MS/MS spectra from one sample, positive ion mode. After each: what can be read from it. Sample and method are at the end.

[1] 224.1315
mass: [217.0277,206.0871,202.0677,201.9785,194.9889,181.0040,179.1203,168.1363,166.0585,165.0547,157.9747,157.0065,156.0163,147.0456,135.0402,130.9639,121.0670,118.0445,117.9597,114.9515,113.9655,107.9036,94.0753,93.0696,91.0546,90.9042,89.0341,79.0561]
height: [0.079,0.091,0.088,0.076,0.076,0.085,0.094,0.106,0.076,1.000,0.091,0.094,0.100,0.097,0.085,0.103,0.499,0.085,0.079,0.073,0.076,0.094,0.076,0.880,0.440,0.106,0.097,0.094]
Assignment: Ion formula C12H18NO3+; adduct and structure open. A better scan would help confirm this. RT = 1072 s

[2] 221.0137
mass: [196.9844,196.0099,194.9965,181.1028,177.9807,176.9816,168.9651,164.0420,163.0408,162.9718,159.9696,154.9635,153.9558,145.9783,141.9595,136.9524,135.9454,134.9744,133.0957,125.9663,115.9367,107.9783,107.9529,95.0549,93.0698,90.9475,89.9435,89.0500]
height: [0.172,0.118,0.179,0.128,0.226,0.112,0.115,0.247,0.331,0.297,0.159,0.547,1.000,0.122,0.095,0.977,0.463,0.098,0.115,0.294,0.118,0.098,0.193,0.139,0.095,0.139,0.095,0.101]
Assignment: Formula candidates: C7H9O6S+ 0.26. Neutral losses: C2H5NO2 to 145.9783. RT = 1074 s

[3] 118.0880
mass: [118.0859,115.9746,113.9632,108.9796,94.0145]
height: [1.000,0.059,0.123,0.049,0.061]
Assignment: Ion formula probably C5H12NO2+. RT = 1075 s

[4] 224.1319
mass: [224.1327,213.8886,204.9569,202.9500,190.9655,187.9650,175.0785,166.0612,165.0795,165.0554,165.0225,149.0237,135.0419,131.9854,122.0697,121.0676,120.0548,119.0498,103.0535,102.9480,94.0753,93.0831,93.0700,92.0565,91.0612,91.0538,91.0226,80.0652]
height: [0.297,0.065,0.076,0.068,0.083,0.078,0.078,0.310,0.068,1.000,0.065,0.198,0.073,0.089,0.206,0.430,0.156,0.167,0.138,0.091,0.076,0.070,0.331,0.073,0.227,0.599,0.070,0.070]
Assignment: Ion formula probably C12H18NO3+. RT = 1075 s

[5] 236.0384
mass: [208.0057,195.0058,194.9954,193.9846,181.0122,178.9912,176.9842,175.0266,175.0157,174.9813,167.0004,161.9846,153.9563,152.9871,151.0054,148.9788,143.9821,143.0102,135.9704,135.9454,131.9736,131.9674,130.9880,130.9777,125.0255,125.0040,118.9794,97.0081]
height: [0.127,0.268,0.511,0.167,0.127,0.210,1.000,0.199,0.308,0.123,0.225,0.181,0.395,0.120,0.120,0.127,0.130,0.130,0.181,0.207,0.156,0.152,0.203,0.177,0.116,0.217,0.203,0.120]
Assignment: Neutral losses: C2H4 to 208.0057. RT = 1080 s

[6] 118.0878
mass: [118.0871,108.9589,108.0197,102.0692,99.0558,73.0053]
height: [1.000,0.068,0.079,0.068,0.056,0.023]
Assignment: Ion formula probably C5H12NO2+. RT = 1080 s

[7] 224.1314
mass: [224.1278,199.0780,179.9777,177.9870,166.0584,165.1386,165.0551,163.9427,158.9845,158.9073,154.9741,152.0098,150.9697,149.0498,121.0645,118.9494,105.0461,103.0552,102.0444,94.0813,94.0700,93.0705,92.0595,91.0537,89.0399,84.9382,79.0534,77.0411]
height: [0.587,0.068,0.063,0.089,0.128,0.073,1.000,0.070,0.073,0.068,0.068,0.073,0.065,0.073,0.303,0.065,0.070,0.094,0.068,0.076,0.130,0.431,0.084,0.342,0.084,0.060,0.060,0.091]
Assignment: Ion formula C12H18NO3+; adduct and structure open. A better scan would help confirm this. RT = 1082 s

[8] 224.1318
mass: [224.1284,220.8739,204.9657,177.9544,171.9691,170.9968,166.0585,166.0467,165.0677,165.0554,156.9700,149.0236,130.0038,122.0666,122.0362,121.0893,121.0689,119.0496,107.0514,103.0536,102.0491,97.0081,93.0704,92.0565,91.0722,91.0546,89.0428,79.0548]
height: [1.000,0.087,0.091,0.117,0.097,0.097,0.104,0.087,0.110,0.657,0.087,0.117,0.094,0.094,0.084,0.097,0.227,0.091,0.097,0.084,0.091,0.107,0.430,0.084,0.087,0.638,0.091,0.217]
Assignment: Ion formula probably C12H18NO3+. RT = 1086 s

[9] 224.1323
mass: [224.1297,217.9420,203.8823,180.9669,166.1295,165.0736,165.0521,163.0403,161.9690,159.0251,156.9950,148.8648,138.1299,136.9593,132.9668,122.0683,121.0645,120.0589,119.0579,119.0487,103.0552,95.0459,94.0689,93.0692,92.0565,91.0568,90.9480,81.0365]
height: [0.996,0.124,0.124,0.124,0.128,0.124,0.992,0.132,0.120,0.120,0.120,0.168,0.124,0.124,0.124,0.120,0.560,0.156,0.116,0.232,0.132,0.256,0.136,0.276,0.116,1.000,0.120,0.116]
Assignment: Ion formula C12H18NO3+; adduct and structure open. A better scan would help confirm this. Much of the strong signal is not assigned to this ion. RT = 1090 s

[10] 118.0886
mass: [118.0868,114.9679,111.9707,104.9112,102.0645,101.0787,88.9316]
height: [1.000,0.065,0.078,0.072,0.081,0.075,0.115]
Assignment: Ion formula probably C5H12NO2+. A better scan would help confirm this. RT = 1090 s

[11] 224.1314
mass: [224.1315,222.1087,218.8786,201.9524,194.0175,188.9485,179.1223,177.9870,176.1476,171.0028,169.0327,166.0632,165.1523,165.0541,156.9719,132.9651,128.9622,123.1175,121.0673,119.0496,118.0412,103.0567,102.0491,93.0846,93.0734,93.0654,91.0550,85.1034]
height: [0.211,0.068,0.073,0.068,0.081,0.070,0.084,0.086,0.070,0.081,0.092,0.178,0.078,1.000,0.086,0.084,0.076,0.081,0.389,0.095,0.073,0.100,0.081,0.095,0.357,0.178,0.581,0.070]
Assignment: Ion formula probably C12H18NO3+. RT = 1094 s

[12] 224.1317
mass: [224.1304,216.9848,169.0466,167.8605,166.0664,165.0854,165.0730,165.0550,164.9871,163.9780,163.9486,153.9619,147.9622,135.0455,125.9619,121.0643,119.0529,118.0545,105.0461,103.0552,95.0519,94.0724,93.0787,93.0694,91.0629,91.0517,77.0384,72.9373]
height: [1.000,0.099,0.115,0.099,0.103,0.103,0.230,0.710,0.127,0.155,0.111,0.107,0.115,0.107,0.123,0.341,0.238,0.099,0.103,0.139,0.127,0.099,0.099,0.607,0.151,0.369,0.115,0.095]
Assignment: Ion formula probably C12H18NO3+. RT = 1096 s

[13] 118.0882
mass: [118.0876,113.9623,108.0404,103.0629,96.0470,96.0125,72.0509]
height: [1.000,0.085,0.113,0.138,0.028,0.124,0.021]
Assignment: Ion formula probably C5H12NO2+. RT = 1097 s

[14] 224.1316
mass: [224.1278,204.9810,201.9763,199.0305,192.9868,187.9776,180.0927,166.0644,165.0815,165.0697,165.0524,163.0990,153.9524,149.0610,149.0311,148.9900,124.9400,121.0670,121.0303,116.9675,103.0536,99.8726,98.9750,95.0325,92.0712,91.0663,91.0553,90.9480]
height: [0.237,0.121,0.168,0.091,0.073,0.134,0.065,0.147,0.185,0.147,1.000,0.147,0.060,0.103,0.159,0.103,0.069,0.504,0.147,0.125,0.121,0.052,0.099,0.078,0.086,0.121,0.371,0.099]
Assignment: Ion formula probably C12H18NO3+. Much of the strong signal is not assigned to this ion. RT = 1103 s

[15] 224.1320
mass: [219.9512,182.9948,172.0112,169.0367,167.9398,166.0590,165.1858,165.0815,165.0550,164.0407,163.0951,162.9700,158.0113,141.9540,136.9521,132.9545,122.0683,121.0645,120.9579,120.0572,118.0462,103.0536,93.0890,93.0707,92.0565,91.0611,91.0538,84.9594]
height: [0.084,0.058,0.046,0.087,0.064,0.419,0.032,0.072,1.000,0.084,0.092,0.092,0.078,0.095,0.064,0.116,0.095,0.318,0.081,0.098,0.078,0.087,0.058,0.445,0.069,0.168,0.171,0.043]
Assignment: Ion formula C12H18NO3+; adduct and structure open. A better scan would help confirm this. RT = 1108 s

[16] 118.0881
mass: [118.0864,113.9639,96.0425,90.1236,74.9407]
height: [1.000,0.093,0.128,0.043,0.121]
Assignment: Ion formula probably C5H12NO2+. RT = 1108 s

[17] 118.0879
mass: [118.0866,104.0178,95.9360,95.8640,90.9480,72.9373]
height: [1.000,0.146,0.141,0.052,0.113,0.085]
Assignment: Ion formula probably C5H12NO2+. RT = 1112 s

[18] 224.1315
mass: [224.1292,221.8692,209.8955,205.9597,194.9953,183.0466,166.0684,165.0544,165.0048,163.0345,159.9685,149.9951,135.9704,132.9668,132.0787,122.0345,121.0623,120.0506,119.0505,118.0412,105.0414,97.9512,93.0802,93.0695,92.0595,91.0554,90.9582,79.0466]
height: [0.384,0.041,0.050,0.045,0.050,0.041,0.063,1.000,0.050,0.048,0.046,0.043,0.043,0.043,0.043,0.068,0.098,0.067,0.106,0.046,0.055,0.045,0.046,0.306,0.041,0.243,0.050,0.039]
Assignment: Ion formula probably C12H18NO3+. RT = 1113 s

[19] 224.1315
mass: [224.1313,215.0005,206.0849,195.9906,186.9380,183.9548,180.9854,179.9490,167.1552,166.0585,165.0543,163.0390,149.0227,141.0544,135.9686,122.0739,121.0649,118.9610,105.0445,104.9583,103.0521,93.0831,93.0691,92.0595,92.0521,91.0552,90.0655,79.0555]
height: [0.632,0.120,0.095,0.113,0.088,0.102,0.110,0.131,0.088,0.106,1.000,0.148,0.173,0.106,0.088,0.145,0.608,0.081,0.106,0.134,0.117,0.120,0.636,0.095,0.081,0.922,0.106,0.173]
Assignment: Formula candidates: C12H18NO3+ 0.36. Low-mass fragments fit 79.0555 C6H7+. RT = 1116 s
